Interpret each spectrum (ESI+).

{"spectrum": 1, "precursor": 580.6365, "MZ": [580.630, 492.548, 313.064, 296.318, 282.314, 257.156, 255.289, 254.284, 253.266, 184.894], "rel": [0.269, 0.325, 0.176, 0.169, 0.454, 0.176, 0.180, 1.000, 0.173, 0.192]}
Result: Tentative composition C39H82NO+. This scan alone may not settle the call. Much of the strong signal is not assigned to this ion. Observed at 12.9 min.

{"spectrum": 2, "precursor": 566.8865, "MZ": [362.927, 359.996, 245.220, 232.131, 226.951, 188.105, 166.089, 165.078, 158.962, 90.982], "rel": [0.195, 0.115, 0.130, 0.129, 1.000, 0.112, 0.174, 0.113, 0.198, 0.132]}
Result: Reads as inorganic or metal-containing ion. This scan alone may not settle the call. (p = 0.57). Observed at 13.2 min.

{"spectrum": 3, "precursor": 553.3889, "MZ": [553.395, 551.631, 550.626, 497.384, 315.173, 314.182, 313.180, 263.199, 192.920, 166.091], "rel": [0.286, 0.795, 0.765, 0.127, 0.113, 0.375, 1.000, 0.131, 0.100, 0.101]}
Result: Tentative composition C33H54NaO5+. This scan alone may not settle the call. Much of the strong signal is not assigned to this ion. Observed at 11.2 min.

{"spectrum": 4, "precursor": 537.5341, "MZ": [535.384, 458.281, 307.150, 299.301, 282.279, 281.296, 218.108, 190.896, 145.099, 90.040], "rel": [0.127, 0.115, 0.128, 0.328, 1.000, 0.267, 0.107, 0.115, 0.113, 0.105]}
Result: Fragment formulas: 282.279 C18H36NO+, 281.296 C18H37N2+. C34H69N2O2+; most likely C34H68N2O2 as [M+H]+. No structure assigned. Much of the strong signal is not assigned to this ion. Observed at 11.1 min.

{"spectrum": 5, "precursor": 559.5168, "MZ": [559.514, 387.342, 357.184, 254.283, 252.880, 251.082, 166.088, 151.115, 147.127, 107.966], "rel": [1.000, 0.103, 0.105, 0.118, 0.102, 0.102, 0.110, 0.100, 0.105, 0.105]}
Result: Tentative composition C34H68N2NaO2+. This ion alone may not settle the call. Observed at 11.0 min.

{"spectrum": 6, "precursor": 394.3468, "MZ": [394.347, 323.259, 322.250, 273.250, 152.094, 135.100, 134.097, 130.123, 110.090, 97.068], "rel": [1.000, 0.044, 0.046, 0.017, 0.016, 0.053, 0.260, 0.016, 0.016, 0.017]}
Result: Tentatively DODPA, CC(C)(C)CC(C)(C)c1ccc(Nc2ccc(C(C)(C)CC(C)(C)C)cc2)cc1 (C28H43N, [M+H]+). (p = 0.52). Observed at 10.8 min.
Ranked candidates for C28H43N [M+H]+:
- DODPA, CC(C)(C)CC(C)(C)c1ccc(Nc2ccc(C(C)(C)CC(C)(C)C)cc2)cc1 0.52
- CCC(C)CC(C)(C)c1ccc(Nc2ccc(C(C)(C)CC(C)(C)C)cc2)cc1 0.04
- something else 0.44

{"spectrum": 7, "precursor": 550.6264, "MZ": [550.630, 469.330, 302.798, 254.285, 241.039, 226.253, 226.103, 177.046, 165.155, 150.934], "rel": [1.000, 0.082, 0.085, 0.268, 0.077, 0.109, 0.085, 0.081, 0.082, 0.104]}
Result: Tentative composition C38H80N+. Observed at 12.3 min.

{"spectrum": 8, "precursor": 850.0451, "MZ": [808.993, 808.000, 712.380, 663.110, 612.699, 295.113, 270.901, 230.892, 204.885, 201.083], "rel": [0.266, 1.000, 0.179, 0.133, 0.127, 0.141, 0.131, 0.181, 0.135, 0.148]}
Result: Neutral losses: C3H6 to 808.000. Observed at 13.6 min.

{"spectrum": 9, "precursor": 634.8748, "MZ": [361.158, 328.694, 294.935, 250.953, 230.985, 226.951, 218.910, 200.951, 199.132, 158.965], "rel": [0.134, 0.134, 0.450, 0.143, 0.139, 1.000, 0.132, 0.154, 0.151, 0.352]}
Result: Reads as inorganic or metal-containing ion. This scan alone may not settle the call. (p = 0.78). Observed at 13.2 min.

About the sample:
Sample origin: Mus musculus
Acquired on: maXis
Genotype: germ free
Extract: ethanol-water (9:1)
Sex: female
Method: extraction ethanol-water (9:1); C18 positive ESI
Health: healthy
Project: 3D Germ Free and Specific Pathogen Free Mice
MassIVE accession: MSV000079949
